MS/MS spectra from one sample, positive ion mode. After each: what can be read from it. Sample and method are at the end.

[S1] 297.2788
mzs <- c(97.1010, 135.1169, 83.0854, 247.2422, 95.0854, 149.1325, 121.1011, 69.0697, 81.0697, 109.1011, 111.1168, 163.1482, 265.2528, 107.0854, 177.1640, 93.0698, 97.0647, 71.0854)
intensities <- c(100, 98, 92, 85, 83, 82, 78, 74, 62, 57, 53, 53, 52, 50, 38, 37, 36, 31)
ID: A weak lead: FA 18:1 methyl ester, C19H36O2, [M+H]+. RT 1305 s.
Peak formulas, by exact mass: m/z 265.2528 C18H33O+ loss of CH4O; m/z 247.2422 C18H31+ loss of CH6O2; m/z 163.1482 C12H19+; m/z 149.1325 C11H17+; m/z 135.1169 C10H15+; m/z 121.1011 C9H13+; m/z 111.1168 C8H15+; m/z 109.1011 C8H13+; m/z 107.0854 C8H11+; m/z 97.1010 C7H13+; m/z 97.0647 C6H9O+; m/z 95.0854 C7H11+; m/z 93.0698 C7H9+; m/z 83.0854 C6H11+; m/z 81.0697 C6H9+; m/z 71.0854 C5H11+; m/z 69.0697 C5H9+

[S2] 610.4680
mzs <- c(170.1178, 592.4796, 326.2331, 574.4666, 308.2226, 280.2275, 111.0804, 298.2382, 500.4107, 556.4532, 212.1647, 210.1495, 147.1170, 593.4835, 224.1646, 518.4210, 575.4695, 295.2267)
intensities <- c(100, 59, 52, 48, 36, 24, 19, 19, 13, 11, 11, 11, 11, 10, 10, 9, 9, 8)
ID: Ion formula probably C35H64NO7+. RT 946 s.
Peak formulas, by exact mass: m/z 518.4210 C32H56NO4+ loss of C3H8O3; m/z 500.4107 C32H54NO3+; m/z 326.2331 C18H32NO4+; m/z 308.2226 C18H30NO3+; m/z 298.2382 C17H32NO3+; m/z 295.2267 C18H31O3+; m/z 280.2275 C17H30NO2+; m/z 224.1646 C13H22NO2+; m/z 212.1647 C12H22NO2+; m/z 210.1495 C12H20NO2+; m/z 170.1178 C9H16NO2+; m/z 147.1170 C11H15+; m/z 111.0804 C7H11O+

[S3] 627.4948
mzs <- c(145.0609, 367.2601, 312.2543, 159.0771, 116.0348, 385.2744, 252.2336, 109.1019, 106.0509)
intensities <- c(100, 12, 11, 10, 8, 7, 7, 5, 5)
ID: Ion C35H67N2O7+, likely [M+H]+ of C35H66N2O7; structure open. Likely class: Carboxylic acids and derivatives. RT 1374 s.
Ranked candidates for C35H66N2O7 [M+H]+: CC(C)CCCCCCCCCCCC(=O)OC(CCCCCCCCCC(C)C)CC(=O)NCC(=O)NC(CO)C(=O)O (in silico): 7%; NAGlySer 14:0/16:0, CCCCCCCCCCCCCC(=O)OC(CCCCCCCC)CCCCCCC(=O)NCC(=O)NC(CO)C(=O)O: 6%; CCCCCCCCCCCCCCC(=O)OC(CCCCCCC)CCCCCCC(=O)NCC(=O)NC(CO)C(=O)O: 6%; something else: 81%
Peak formulas, by exact mass: m/z 367.2601 C20H35N2O4+; m/z 312.2543 C18H34NO3+; m/z 159.0771 C6H11N2O3+; m/z 145.0609 C5H9N2O3+; m/z 116.0348 C4H6NO3+; m/z 109.1019 C8H13+

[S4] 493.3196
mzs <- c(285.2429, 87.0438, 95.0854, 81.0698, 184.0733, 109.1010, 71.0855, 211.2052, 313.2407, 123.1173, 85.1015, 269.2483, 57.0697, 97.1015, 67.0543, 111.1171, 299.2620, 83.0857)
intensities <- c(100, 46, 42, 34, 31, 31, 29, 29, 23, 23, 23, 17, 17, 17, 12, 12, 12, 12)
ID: By mass alone: 123.1173 C9H15+, 111.1171 C8H15+, 109.1010 C8H13+, 97.1015 C7H13+, 95.0854 C7H11+, 87.0438 C4H7O2+, 85.1015 C6H13+, 83.0857 C6H11+, 81.0698 C6H9+, 71.0855 C5H11+, 67.0543 C5H7+, 57.0697 C4H9+. No formula scored well. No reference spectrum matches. RT 984 s.

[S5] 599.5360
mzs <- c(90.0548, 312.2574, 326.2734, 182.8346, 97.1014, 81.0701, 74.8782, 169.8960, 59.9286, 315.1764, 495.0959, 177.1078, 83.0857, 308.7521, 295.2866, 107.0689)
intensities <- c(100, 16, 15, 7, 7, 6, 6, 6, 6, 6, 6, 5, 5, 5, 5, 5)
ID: By mass alone: 97.1014 C7H13+, 90.0548 C3H8NO2+, 83.0857 C6H11+, 81.0701 C6H9+. Tentative formulas, best first: C35H71N2O5+, score 0.16. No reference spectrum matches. RT 1460 s.

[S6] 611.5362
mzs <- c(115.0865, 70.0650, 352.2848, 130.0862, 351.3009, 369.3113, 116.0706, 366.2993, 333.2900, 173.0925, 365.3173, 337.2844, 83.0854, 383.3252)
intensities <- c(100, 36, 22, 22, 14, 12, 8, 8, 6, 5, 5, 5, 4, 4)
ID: Tentatively 5-amino-2-(7-octadecanoyloxytridecanoylamino)pentanoic acid, CCCCCCCCCCCCCCCCCC(=O)OC(CCCCCC)CCCCCC(=O)NC(CCCN)C(=O)O or a related isomer (C36H70N2O5, [M+H]+). Likely class: Carboxylic acids and derivatives. RT 1221 s.
Peak formulas, by exact mass: m/z 369.3113 C21H41N2O3+; m/z 366.2993 C22H40NO3+; m/z 365.3173 C22H41N2O2+; m/z 352.2848 C21H38NO3+; m/z 351.3009 C21H39N2O2+; m/z 337.2844 C20H37N2O2+; m/z 333.2900 C21H37N2O+; m/z 173.0925 C7H13N2O3+; m/z 130.0862 C6H12NO2+; m/z 116.0706 C5H10NO2+; m/z 115.0865 C5H11N2O+; m/z 83.0854 C6H11+; m/z 70.0650 C4H8N+

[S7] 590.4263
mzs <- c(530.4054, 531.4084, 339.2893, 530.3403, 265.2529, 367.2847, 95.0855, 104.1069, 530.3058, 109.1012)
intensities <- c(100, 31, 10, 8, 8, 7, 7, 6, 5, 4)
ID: Mass differences fit C2H4O2 to 530.4054. By mass alone: 104.1069 C5H14NO+, 95.0855 C7H11+. No formula scored well. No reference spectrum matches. RT 1040 s.

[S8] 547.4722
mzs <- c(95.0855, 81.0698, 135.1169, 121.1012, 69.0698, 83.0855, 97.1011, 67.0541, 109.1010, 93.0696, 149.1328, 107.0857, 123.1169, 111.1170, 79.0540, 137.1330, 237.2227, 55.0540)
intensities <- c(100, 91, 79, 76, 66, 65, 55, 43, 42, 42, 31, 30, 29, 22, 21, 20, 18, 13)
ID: Ion formula probably C35H63O4+. RT 1494 s.
Peak formulas, by exact mass: m/z 149.1328 C11H17+; m/z 137.1330 C10H17+; m/z 135.1169 C10H15+; m/z 123.1169 C9H15+; m/z 121.1012 C9H13+; m/z 111.1170 C8H15+; m/z 109.1010 C8H13+; m/z 107.0857 C8H11+; m/z 97.1011 C7H13+; m/z 95.0855 C7H11+; m/z 93.0696 C7H9+; m/z 83.0855 C6H11+; m/z 81.0698 C6H9+; m/z 79.0540 C6H7+; m/z 69.0698 C5H9+; m/z 67.0541 C5H7+; m/z 55.0540 C4H7+

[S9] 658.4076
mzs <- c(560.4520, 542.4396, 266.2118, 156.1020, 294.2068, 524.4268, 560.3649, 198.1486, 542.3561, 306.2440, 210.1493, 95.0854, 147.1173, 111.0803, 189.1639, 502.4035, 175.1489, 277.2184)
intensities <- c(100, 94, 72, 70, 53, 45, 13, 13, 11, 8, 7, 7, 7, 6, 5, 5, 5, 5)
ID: By mass alone: 156.1020 C8H14NO2+, 147.1173 C11H15+, 111.0803 C7H11O+, 95.0854 C7H11+. No formula scored well. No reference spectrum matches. RT 1178 s.

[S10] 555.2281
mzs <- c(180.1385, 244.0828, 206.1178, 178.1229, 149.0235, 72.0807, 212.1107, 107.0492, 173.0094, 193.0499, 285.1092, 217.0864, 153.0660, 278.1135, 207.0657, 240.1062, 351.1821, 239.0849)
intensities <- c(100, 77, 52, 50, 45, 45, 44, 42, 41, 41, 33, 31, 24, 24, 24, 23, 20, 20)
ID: Ion formula probably C25H39N4O6S2+. RT 866 s.
Ranked candidates for C25H38N4O6S2 [M+H]+: CC=C1NC(=O)C2CCSSCCC=CC(CC(=O)NC(C(C)C)C(=O)N2)OC(=O)C(C(C)C)NC1=O: 8%; CC=C1NC(=O)C2CSSCCC=CC(CC(=O)NC(C(C)C)C(=O)N2)OC(=O)C(C(C)CC)NC1=O (in silico): 4%; something else: 88%
Peak formulas, by exact mass: m/z 278.1135 C13H16N3O4+; m/z 244.0828 C11H18NOS2+; m/z 240.1062 C12H18NO2S+; m/z 217.0864 C13H13O3+; m/z 212.1107 C11H18NOS+; m/z 206.1178 C12H16NO2+; m/z 193.0499 C10H9O4+; m/z 180.1385 C11H18NO+; m/z 178.1229 C11H16NO+; m/z 173.0094 C7H9OS2+; m/z 153.0660 C7H9N2O2+; m/z 149.0235 C8H5O3+; m/z 107.0492 C7H7O+; m/z 72.0807 C4H10N+

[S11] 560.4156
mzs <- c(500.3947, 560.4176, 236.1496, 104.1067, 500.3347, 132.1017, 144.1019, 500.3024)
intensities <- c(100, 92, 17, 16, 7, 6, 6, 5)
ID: Mass differences fit C2H4O2 to 500.3947. Tentative formulas, best first: C30H58NO8+, score 0.66. Assuming C30H58NO8+: fragment formulas: 500.3947 C28H54NO6+, 236.1496 C10H22NO5+, 144.1019 C7H14NO2+, 132.1017 C6H14NO2+, 104.1067 C5H14NO+. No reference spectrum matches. RT 1034 s.

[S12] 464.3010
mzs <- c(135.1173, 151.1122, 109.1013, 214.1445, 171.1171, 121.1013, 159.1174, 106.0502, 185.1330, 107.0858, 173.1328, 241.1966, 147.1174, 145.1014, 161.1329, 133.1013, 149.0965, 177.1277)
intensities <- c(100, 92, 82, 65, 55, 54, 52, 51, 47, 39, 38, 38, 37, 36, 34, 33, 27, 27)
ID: Ion C26H42NO6+, likely [M+H]+ of C26H41NO6; structure open. RT 965 s.
Peak formulas, by exact mass: m/z 214.1445 C11H20NO3+; m/z 185.1330 C14H17+; m/z 177.1277 C12H17O+; m/z 173.1328 C13H17+; m/z 171.1171 C13H15+; m/z 161.1329 C12H17+; m/z 159.1174 C12H15+; m/z 151.1122 C10H15O+; m/z 149.0965 C10H13O+; m/z 147.1174 C11H15+; m/z 145.1014 C11H13+; m/z 135.1173 C10H15+; m/z 133.1013 C10H13+; m/z 121.1013 C9H13+; m/z 109.1013 C8H13+; m/z 107.0858 C8H11+; m/z 106.0502 C3H8NO3+

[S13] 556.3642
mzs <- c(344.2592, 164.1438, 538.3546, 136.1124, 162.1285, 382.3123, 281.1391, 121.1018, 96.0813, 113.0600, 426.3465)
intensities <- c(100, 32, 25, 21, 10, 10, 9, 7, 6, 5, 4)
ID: Ion C33H50NO6+, likely [M+H]+ of C33H49NO6; structure open. RT 842 s.
Peak formulas, by exact mass: m/z 538.3546 C33H48NO5+ loss of H2O; m/z 344.2592 C22H34NO2+; m/z 281.1391 C15H21O5+; m/z 164.1438 C11H18N+; m/z 162.1285 C11H16N+; m/z 136.1124 C9H14N+; m/z 121.1018 C9H13+; m/z 113.0600 C6H9O2+; m/z 96.0813 C6H10N+

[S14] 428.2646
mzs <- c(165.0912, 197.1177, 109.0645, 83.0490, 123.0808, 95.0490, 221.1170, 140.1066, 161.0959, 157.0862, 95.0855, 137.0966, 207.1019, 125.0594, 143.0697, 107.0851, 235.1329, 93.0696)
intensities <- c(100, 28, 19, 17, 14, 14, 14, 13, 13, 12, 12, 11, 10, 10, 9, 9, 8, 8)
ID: Ion C22H38NO7+, likely [M+H]+ of C22H37NO7; structure open. RT 834 s.
Peak formulas, by exact mass: m/z 235.1329 C14H19O3+; m/z 221.1170 C13H17O3+; m/z 207.1019 C12H15O3+; m/z 197.1177 C11H17O3+; m/z 165.0912 C10H13O2+; m/z 161.0959 C11H13O+; m/z 157.0862 C8H13O3+; m/z 143.0697 C7H11O3+; m/z 140.1066 C8H14NO+; m/z 137.0966 C9H13O+; m/z 125.0594 C7H9O2+; m/z 123.0808 C8H11O+; m/z 109.0645 C7H9O+; m/z 107.0851 C8H11+; m/z 95.0855 C7H11+; m/z 95.0490 C6H7O+; m/z 93.0696 C7H9+; m/z 83.0490 C5H7O+

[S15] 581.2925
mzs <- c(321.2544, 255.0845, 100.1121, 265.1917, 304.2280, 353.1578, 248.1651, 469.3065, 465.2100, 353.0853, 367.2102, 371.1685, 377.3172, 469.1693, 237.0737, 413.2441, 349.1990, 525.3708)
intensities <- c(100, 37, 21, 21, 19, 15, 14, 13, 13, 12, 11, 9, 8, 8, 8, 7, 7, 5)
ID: Ion C28H46NaO11+, likely [M+Na]+ of C28H46O11; structure open. This scan alone may not settle the call. RT 1160 s.
Peak formulas, by exact mass: m/z 469.1693 C20H30NaO11+; m/z 465.2100 C22H34NaO9+; m/z 371.1685 C16H28NaO8+; m/z 367.2102 C18H32NaO6+; m/z 353.1578 C16H26NaO7+; m/z 353.0853 C14H18NaO9+; m/z 349.1990 C18H30NaO5+; m/z 255.0845 C10H16NaO6+; m/z 237.0737 C10H14NaO5+

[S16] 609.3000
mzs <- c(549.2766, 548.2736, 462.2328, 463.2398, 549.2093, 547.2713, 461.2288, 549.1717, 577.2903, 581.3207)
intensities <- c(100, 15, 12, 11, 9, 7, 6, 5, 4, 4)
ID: Ion formula probably C36H39N4O5+. What was isolated is the M+2 isotope of that ion. RT 1314 s.

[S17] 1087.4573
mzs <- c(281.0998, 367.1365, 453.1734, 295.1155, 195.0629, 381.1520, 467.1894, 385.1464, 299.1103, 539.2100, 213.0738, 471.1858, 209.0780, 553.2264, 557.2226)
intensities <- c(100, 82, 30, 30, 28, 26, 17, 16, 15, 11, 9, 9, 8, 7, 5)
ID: Ion formula probably C49H76NaO25+. RT 1155 s.
Peak formulas, by exact mass: m/z 471.1858 C22H31O11+; m/z 467.1894 C21H32NaO10+; m/z 453.1734 C20H30NaO10+; m/z 385.1464 C16H26NaO9+; m/z 381.1520 C17H26NaO8+; m/z 367.1365 C16H24NaO8+; m/z 299.1103 C12H20NaO7+; m/z 295.1155 C13H20NaO6+; m/z 281.0998 C12H18NaO6+; m/z 213.0738 C8H14NaO5+; m/z 209.0780 C9H14NaO4+; m/z 195.0629 C8H12NaO4+

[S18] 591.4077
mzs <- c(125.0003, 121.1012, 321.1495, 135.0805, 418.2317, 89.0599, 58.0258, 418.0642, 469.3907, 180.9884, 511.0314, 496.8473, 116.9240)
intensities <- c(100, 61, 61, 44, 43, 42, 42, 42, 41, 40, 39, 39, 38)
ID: Ion formula C29H60NaO10+; adduct and structure open. This ion alone may not settle the call. RT 1137 s.

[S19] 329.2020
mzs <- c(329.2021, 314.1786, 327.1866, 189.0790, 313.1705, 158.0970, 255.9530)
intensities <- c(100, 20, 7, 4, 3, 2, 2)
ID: Ion formula probably C23H25N2+. RT 843 s.
Peak formulas, by exact mass: m/z 329.2021 C23H25N2+ (precursor); m/z 314.1786 C22H22N2+•; m/z 313.1705 C22H21N2+ loss of CH4; m/z 158.0970 C11H12N+

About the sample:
Source given for the study: environmental samples
Acquired on: Q Exactive
Preparation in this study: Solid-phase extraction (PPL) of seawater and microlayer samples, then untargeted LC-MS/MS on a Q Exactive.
Setting: seaspray mesocosm
Extract: solid-phase extraction (PPL)
Material: total organic matter
Project: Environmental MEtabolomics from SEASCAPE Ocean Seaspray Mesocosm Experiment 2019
